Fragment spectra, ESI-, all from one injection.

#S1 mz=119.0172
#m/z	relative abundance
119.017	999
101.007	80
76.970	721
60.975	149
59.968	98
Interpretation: Ion formula probably C4H7O2S-. Estimated probability 0.51. The spectrum may be mixed. Retention 597 s. CE 77.
Peak assignments: 119.017 C4H7O2S- (precursor) | 101.007 C4H5OS- | 76.970 CHO2S- | 60.975 CHOS-

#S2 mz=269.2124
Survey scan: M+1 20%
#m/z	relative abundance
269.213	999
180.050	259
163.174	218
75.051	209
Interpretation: Ion formula C16H29O3-; adduct and structure open. May be an in-source fragment. Retention 597 s. CE 77.

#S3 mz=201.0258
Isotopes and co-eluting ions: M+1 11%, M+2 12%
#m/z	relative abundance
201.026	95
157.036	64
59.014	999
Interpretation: Ranked ion formulas (unconfirmed): C5H13O4S2-, score 0.18. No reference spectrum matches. Retention 598 s. CE 77.

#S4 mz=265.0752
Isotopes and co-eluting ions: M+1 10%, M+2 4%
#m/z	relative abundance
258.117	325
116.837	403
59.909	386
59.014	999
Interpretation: Ion formula probably C10H17O6S-. This scan alone may not settle the call. Some main peaks are unassigned, so the spectrum may be mixed. Retention 598 s. CE 77.

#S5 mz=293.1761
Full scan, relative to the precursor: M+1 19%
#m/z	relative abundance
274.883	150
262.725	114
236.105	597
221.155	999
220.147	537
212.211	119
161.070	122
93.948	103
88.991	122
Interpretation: Ranked ion formulas (unconfirmed): C17H25O4-, score 0.90. If right, neutral C15H22O2, [M+CH3COO]-. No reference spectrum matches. Retention 598 s. CE 77.

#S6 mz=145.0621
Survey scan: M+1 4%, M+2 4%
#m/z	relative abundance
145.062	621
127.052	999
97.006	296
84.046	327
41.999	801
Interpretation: Likely formula C5H10N2O3 ([M-H]-, ion C5H9N2O3-). Estimated probability 0.82. Retention 598 s. CE 77.
Ranked candidates for C5H10N2O3 [M-H]-: Glutamine, NC(=O)CCC(N)C(=O)O (10%) | other (90%)
Peak assignments: 145.062 C5H9N2O3- (precursor) | 127.052 C5H7N2O2- | 84.046 C4H6NO- | 41.999 CNO-

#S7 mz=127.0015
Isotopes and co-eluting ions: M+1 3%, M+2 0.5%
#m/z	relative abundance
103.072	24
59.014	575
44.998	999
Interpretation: Probably not a sample metabolite as such: salt cluster ion, C3H4O4Na-. This scan alone may not settle the call. Estimated probability 0.95. Retention 598 s. CE 77.

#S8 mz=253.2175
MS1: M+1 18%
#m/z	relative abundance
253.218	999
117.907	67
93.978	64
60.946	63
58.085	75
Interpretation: Ion formula C16H29O2-; adduct and structure open. Retention 599 s. CE 77.

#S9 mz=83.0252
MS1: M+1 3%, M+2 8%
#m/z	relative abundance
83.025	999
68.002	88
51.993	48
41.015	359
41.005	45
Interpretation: Likely formula C3H4N2O ([M-H]-, ion C3H3N2O-). Estimated probability 0.78. Retention 599 s. CE 77.
Ranked candidates for C3H4N2O [M-H]-: 1,3-Dihydroimidazol-2-one, O=c1[nH]cc[nH]1 (28%) | Cyanoacetamide, N#CCC(N)=O (4%) | other (68%)
Peak assignments: 83.025 C3H3N2O- (precursor) | 68.002 C2N2O-•

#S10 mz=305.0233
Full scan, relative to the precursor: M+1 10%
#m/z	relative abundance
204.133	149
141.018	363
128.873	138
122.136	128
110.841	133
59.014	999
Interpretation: Probably not a sample metabolite as such: salt cluster ion, C8H12O8Na3-. This scan alone may not settle the call. Estimated probability 0.95. Retention 599 s. CE 77.

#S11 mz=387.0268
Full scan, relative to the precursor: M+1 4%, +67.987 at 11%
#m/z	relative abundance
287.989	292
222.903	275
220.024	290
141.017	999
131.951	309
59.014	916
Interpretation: Probably not a sample metabolite as such: salt cluster ion, C10H15O10Na4-. Estimated probability 0.83. Retention 599 s. CE 77.

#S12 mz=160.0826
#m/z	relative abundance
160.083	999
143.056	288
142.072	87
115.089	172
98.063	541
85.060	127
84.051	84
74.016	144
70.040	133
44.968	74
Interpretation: Neutral losses: NH3 to 143.056, H2O to 142.072. No confident formula. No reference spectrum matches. Retention 600 s. CE 77.

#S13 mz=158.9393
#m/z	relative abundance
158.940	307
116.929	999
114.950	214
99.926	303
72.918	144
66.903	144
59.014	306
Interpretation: Likely inorganic or metal-containing ion. Estimated probability 0.80. Retention 600 s. CE 77.

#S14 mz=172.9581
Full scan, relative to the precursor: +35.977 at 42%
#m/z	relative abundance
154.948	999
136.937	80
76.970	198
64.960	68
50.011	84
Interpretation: Ion formula C2H5O5S2-; adduct and structure open. This scan alone may not settle the call. Estimated probability 0.96. Retention 600 s. CE 77.
Peak assignments: 154.948 C2H3O4S2- | 136.937 C2HO3S2- | 76.970 CHO2S-

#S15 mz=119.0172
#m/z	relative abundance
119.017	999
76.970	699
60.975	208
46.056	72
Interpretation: Ion formula probably C4H7O2S-. Estimated probability 0.62. The spectrum may be mixed. Retention 600 s. CE 77.
Peak assignments: 119.017 C4H7O2S- (precursor) | 76.970 CHO2S- | 60.975 CHOS-

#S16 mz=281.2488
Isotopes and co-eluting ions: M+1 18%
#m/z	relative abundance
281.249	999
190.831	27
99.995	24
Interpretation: Ion formula C18H33O2-; adduct and structure open. This scan alone may not settle the call. Retention 601 s. CE 77.

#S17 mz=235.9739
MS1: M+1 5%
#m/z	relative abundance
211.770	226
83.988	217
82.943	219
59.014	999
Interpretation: Likely inorganic or metal-containing ion. This scan alone may not settle the call. Estimated probability 0.78. Retention 601 s. CE 77.

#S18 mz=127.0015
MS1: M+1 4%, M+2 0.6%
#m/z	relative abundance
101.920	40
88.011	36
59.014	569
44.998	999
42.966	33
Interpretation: Probably not a sample metabolite as such: salt cluster ion, C3H4O4Na-. Estimated probability 0.97. Retention 601 s. CE 77.

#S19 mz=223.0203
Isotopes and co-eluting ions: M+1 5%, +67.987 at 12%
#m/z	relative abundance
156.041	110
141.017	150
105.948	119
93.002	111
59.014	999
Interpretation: Probably not a sample metabolite as such: salt cluster ion, C6H9O6Na2-. This scan alone may not settle the call. Estimated probability 0.95. Retention 603 s. CE 77.

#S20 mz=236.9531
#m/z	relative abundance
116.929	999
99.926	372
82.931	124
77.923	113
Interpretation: Likely inorganic or metal-containing ion. This scan alone may not settle the call. Estimated probability 0.78. Retention 603 s. CE 77.

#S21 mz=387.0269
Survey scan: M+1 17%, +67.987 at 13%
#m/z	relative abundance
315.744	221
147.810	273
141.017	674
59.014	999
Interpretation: Probably not a sample metabolite as such: salt cluster ion, C10H15O10Na4-. This scan alone may not settle the call. Estimated probability 0.81. Retention 603 s. CE 77.

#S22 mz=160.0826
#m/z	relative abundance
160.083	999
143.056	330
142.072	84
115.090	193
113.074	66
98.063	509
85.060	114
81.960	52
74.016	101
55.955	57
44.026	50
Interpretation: Neutral losses: NH3 to 143.056, H2O to 142.072. No confident formula. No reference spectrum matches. Retention 603 s. CE 77.

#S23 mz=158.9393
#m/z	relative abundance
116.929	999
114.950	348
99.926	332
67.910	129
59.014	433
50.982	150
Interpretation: Likely inorganic or metal-containing ion. Estimated probability 0.80. Retention 604 s. CE 77.

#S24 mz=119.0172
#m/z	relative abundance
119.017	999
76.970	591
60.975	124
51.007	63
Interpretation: Ion formula probably C4H7O2S-. Estimated probability 0.68. The spectrum may be mixed. Retention 604 s. CE 77.
Peak assignments: 119.017 C4H7O2S- (precursor) | 76.970 CHO2S- | 60.975 CHOS-

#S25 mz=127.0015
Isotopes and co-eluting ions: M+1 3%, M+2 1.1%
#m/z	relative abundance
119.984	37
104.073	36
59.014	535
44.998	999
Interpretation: Probably not a sample metabolite as such: salt cluster ion, C3H4O4Na-. This scan alone may not settle the call. Estimated probability 0.95. Retention 605 s. CE 77.

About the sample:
Organism: Escherichia coli
MS platform: Thermo Orbitrap Exploris 240
Material: bacterial cell pellet
Time: 0 h
Strain: clinical isolate
Dose: 4x MIC
Study: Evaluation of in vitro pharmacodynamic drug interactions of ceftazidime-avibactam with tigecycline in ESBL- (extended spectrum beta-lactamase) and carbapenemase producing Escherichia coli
